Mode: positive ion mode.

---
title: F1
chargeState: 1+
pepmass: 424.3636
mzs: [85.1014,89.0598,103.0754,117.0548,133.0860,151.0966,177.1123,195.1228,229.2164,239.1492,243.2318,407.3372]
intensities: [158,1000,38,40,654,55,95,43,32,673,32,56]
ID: Likely Laureth-5, CCCCCCCCCCCCOCCOCCOCCOCCOCCO or a close isomer (C22H46O6, [M+NH4]+). Likely class: Organooxygen compounds. It comes off at 10.9 min.
Candidates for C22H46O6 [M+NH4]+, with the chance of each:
0.80 Laureth-5, CCCCCCCCCCCCOCCOCCOCCOCCOCCO
0.20 something else
Peak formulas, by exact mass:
m/z 85.1014 C6H13+
m/z 151.0966 C6H15O4+
m/z 195.1228 C8H19O5+
m/z 239.1492 C10H23O6+ (loss of C12H27N)
m/z 407.3372 C22H47O6+ (loss of NH3)

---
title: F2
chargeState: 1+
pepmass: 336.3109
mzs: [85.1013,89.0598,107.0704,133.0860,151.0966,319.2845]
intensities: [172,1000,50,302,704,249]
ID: Likely Triethylene Glycol Monododecyl Ether, CCCCCCCCCCCCOCCOCCOCCO or a close isomer (C18H38O4, [M+NH4]+). Likely class: Organooxygen compounds. It comes off at 11.0 min.
Candidates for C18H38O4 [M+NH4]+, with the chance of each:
0.72 Triethylene Glycol Monododecyl Ether, CCCCCCCCCCCCOCCOCCOCCO
0.06 2-[2-[2-(10-methylundecoxy)ethoxy]ethoxy]ethanol, CC(C)CCCCCCCCCOCCOCCOCCO
0.05 2-[2-[2-(3-methylundecoxy)ethoxy]ethoxy]ethanol, CCCCCCCCC(C)CCOCCOCCOCCO
0.04 2-[2-[2-(9-methylundecoxy)ethoxy]ethoxy]ethanol, CCC(C)CCCCCCCCOCCOCCOCCO
0.03 2-[2-[2-(5-methylundecoxy)ethoxy]ethoxy]ethanol, CCCCCCC(C)CCCCOCCOCCOCCO
0.10 something else
Peak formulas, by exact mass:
m/z 85.1013 C6H13+
m/z 107.0704 C4H11O3+
m/z 151.0966 C6H15O4+ (loss of C12H27N)
m/z 319.2845 C18H39O4+ (loss of NH3)

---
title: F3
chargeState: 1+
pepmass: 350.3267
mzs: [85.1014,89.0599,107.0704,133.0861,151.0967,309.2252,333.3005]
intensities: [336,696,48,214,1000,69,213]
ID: [M+NH4]+ of C19H40O4; a weak lead is 2-[2-(2-tridecoxyethoxy)ethoxy]ethanol, CCCCCCCCCCCCCOCCOCCOCCO or something close to it. Likely class: Organooxygen compounds. It comes off at 11.0 min.
Candidates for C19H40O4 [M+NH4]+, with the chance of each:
0.57 2-[2-(2-tridecoxyethoxy)ethoxy]ethanol, CCCCCCCCCCCCCOCCOCCOCCO
0.43 something else
Peak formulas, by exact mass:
m/z 85.1014 C6H13+
m/z 107.0704 C4H11O3+
m/z 151.0967 C6H15O4+ (loss of C13H29N)
m/z 333.3005 C19H41O4+ (loss of NH3)

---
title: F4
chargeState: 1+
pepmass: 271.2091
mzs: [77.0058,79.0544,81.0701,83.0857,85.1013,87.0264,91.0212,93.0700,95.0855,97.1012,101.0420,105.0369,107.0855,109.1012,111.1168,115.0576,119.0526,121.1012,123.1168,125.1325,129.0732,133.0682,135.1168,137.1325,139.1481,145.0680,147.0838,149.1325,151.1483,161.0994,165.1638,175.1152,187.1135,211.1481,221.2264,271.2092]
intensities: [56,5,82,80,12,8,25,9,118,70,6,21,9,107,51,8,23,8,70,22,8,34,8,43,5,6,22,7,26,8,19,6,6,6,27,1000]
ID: C16H31OS+; most likely C16H30OS as [M+H]+. No structure assigned. It comes off at 10.5 min.
Peak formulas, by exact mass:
m/z 77.0058 C2H5OS+ (loss of C14H26)
m/z 79.0544 C6H7+ (loss of C10H24OS)
m/z 81.0701 C6H9+ (loss of C10H22OS)
m/z 83.0857 C6H11+ (loss of C10H20OS)
m/z 85.1013 C6H13+ (loss of C10H18OS)
m/z 87.0264 C4H7S+ (loss of C12H24O)
m/z 91.0212 C3H7OS+ (loss of C13H24)
m/z 93.0700 C7H9+ (loss of C9H22OS)
m/z 95.0855 C7H11+ (loss of C9H20OS)
m/z 97.1012 C7H13+ (loss of C9H18OS)
m/z 101.0420 C5H9S+ (loss of C11H22O)
m/z 105.0369 C4H9OS+ (loss of C12H22)
m/z 107.0855 C8H11+ (loss of C8H20OS)
m/z 109.1012 C8H13+ (loss of C8H18OS)
m/z 111.1168 C8H15+ (loss of C8H16OS)
m/z 115.0576 C6H11S+ (loss of C10H20O)
m/z 119.0526 C5H11OS+ (loss of C11H20)
m/z 121.1012 C9H13+ (loss of C7H18OS)
m/z 123.1168 C9H15+ (loss of C7H16OS)
m/z 125.1325 C9H17+ (loss of C7H14OS)
m/z 129.0732 C7H13S+ (loss of C9H18O)
m/z 133.0682 C6H13OS+ (loss of C10H18)
m/z 135.1168 C10H15+ (loss of C6H16OS)
m/z 137.1325 C10H17+ (loss of C6H14OS)
m/z 139.1481 C10H19+ (loss of C6H12OS)
m/z 145.0680 C7H13OS+ (loss of C9H18)
m/z 147.0838 C7H15OS+ (loss of C9H16)
m/z 149.1325 C11H17+ (loss of C5H14OS)
m/z 151.1483 C11H19+ (loss of C5H12OS)
m/z 161.0994 C8H17OS+ (loss of C8H14)
m/z 165.1638 C12H21+ (loss of C4H10OS)
m/z 175.1152 C9H19OS+ (loss of C7H12)
m/z 221.2264 C16H29+ (loss of H2OS)
m/z 271.2092 precursor

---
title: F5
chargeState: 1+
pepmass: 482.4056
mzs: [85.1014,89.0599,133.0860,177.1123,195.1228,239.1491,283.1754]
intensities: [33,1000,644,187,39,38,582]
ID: C25H56NO7+; most likely C25H52O7 as [M+NH4]+. No structure assigned. Likely class: Organooxygen compounds. It comes off at 11.1 min.
Candidates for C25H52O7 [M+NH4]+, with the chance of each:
0.27 CCCCCCCCCCCCCOCCOCCOCCOCCOCCOCCO
0.08 CCCCCCCCCCCC(C)OCCOCCOCCOCCOCCOCCO (in silico)
0.65 something else
Peak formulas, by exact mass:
m/z 283.1754 C12H27O7+ (loss of C13H29N)

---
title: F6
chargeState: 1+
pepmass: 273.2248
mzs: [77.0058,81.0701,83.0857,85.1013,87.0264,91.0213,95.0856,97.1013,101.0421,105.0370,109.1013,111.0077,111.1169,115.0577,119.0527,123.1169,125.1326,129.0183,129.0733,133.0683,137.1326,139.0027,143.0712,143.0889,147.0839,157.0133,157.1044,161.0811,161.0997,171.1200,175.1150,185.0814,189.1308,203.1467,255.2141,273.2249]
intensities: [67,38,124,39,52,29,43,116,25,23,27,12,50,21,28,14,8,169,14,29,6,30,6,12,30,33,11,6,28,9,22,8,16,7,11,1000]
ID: C16H33OS+; most likely C16H32OS as [M+H]+. No structure assigned. A better scan would help confirm this. It comes off at 10.8 min.
Peak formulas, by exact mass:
m/z 77.0058 C2H5OS+ (loss of C14H28)
m/z 81.0701 C6H9+ (loss of C10H24OS)
m/z 83.0857 C6H11+ (loss of C10H22OS)
m/z 85.1013 C6H13+ (loss of C10H20OS)
m/z 87.0264 C4H7S+ (loss of C12H26O)
m/z 91.0213 C3H7OS+ (loss of C13H26)
m/z 95.0856 C7H11+ (loss of C9H22OS)
m/z 97.1013 C7H13+ (loss of C9H20OS)
m/z 101.0421 C5H9S+ (loss of C11H24O)
m/z 105.0370 C4H9OS+ (loss of C12H24)
m/z 109.1013 C8H13+ (loss of C8H20OS)
m/z 111.1169 C8H15+ (loss of C8H18OS)
m/z 115.0577 C6H11S+ (loss of C10H22O)
m/z 119.0527 C5H11OS+ (loss of C11H22)
m/z 123.1169 C9H15+ (loss of C7H18OS)
m/z 125.1326 C9H17+ (loss of C7H16OS)
m/z 129.0733 C7H13S+ (loss of C9H20O)
m/z 133.0683 C6H13OS+ (loss of C10H20)
m/z 143.0889 C8H15S+ (loss of C8H18O)
m/z 147.0839 C7H15OS+ (loss of C9H18)
m/z 157.1044 C9H17S+ (loss of C7H16O)
m/z 161.0997 C8H17OS+ (loss of C8H16)
m/z 171.1200 C10H19S+ (loss of C6H14O)
m/z 175.1150 C9H19OS+ (loss of C7H14)
m/z 189.1308 C10H21OS+ (loss of C6H12)
m/z 255.2141 C16H31S+ (loss of H2O)
m/z 273.2249 precursor

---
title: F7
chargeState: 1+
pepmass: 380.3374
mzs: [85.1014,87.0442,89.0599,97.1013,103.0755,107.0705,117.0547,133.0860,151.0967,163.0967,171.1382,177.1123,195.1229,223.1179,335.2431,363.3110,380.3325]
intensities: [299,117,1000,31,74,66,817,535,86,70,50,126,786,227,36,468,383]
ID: [M+NH4]+ of C20H42O5; a weak lead is 3,6,9,12-Tetraoxatetracosan-1-ol, CCCCCCCCCCCCOCCOCCOCCOCCO or something close to it. Likely class: Organooxygen compounds. It comes off at 10.8 min.
Candidates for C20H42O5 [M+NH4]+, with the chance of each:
0.69 3,6,9,12-Tetraoxatetracosan-1-ol, CCCCCCCCCCCCOCCOCCOCCOCCO
0.03 2-[2-[2-[2-(3-methylundecoxy)ethoxy]ethoxy]ethoxy]ethanol, CCCCCCCCC(C)CCOCCOCCOCCOCCO
0.28 something else
Peak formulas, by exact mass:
m/z 85.1014 C6H13+
m/z 87.0442 C4H7O2+
m/z 103.0755 C5H11O2+
m/z 107.0705 C4H11O3+
m/z 117.0547 C5H9O3+
m/z 151.0967 C6H15O4+
m/z 163.0967 C7H15O4+
m/z 171.1382 C10H19O2+
m/z 195.1229 C8H19O5+ (loss of C12H27N)
m/z 363.3110 C20H43O5+ (loss of NH3)

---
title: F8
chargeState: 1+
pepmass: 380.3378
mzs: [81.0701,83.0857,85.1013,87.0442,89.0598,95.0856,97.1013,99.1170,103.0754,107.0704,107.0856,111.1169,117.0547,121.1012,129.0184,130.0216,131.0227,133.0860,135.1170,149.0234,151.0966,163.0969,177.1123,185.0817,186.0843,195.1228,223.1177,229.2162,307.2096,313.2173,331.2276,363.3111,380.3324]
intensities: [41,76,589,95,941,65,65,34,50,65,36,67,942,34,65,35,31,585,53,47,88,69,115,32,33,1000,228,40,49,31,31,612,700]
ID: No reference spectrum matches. No confident formula. Neutral losses: NH3 to 363.3111. Small ions: 163.0969 C7H15O4+, 151.0966 C6H15O4+, 135.1170 C10H15+, 133.0860 C6H13O3+, 129.0184 C5H5O4+, 117.0547 C5H9O3+, 111.1169 C8H15+, 107.0704 C4H11O3+, 103.0754 C5H11O2+, 97.1013 C7H13+, 95.0856 C7H11+, 89.0598 C4H9O2+, 87.0442 C4H7O2+, 85.1013 C6H13+, 83.0857 C6H11+. Possible markers: 133.0860 (polyethylene glycol unit), 89.0598 (polyethylene glycol unit). It comes off at 10.7 min.

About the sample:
Source given for the study: environmental samples
MS platform: Q Exactive
Preparation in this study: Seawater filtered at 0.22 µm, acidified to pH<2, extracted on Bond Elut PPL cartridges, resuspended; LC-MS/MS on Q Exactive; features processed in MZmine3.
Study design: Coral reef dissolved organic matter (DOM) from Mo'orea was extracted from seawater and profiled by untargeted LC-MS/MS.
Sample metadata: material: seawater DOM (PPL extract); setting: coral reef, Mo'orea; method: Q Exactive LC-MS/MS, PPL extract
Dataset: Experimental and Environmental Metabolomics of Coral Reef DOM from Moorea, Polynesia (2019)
